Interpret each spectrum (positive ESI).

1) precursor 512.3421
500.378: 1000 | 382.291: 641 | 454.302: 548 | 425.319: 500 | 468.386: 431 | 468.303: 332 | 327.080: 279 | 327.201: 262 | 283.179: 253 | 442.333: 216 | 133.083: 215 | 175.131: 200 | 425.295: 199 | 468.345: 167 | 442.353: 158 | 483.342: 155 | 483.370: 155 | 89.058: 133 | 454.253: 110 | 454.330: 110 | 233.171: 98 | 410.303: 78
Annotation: Ion formula probably C25H46N5O6+. This spectrum alone may not be enough to confirm it. Retention time: 0.2 min.

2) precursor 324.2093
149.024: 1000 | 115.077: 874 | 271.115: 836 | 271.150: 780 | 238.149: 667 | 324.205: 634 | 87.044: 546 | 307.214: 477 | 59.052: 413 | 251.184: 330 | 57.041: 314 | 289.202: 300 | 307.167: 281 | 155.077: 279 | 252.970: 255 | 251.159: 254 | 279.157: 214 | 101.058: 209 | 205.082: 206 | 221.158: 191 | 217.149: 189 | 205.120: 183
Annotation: Fragments with one fitting formula: 115.077 C6H11O2+, 87.044 C4H7O2+. Retention time: 0.1 min.

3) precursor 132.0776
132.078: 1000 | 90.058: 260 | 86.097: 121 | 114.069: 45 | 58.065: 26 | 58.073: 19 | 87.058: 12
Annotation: Fragments with one fitting formula: 58.065 C3H8N+. Retention time: 0.4 min.

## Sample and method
Organism: Mus musculus
Genotype: ABCA1/ABCG1 double knockout, RPE specific (Tyrosinase Cre)
Method: QTOF positive mode
Sex: male
Time: 1 year old
Material: retinal tissue
Study: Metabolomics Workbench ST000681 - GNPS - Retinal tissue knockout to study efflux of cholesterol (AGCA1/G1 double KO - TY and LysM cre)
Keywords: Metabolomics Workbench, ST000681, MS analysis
